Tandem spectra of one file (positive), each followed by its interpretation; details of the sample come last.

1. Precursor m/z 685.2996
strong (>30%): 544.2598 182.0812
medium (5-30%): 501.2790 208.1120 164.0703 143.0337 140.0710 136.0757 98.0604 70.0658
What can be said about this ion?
Low-mass fragments fit 140.0710 C7H10NO2+, 136.0757 C8H10NO+, 98.0604 C5H8NO+, 70.0658 C4H8N+. Ranked ion formulas (unconfirmed): C32H49N2O12S+ 0.21. Retention time: 14.7 min.

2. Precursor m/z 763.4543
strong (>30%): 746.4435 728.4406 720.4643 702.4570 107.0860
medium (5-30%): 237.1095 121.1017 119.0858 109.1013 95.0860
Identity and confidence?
Low-mass fragments fit 121.1017 C9H13+, 119.0858 C9H11+, 109.1013 C8H13+, 107.0860 C8H11+, 95.0860 C7H11+. Retention time: 14.5 min.

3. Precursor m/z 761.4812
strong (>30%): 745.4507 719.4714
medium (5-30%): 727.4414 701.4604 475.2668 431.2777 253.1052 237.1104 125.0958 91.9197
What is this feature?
Tentatively COC1CC(CCC2CCC(C)C(C(C)C(=O)O)O2)OC2(OC(C)(C3CCC(C)(C4OC(C5OC(O)(CO)C(C)CC5C)CC4C)O3)CC2C)C1C or a related isomer (C41H70O11, [M+Na]+). This ion alone may not settle the call. Retention time: 14.6 min.
Peak formulas, by exact mass: m/z 745.4507 C40H66NaO11+ (loss of CH4); m/z 719.4714 C39H68NaO10+ (loss of C2H2O); m/z 701.4604 C39H66NaO9+ (loss of C2H4O2); m/z 475.2668 C25H40NaO7+; m/z 431.2777 C24H40NaO5+; m/z 253.1052 C11H18NaO5+; m/z 237.1104 C11H18NaO4+; m/z 125.0958 C8H13O+

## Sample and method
Organism or sample type: Streptomyces scabies
Acquired on: Q Exactive
Study design: Streptomyces species, including clavulanic acid producers, were grown on solid media and extracted with methanol (M) or PBS. Extracts were compared by untargeted LC-MS/MS to link metabolites to biosynthetic gene clusters. Runs include overexpression and knockout strains versus wild type, several media, environmental samples, media controls and blanks.
Run details: genotype: knockout; medium: MYM; extract: methanol
Data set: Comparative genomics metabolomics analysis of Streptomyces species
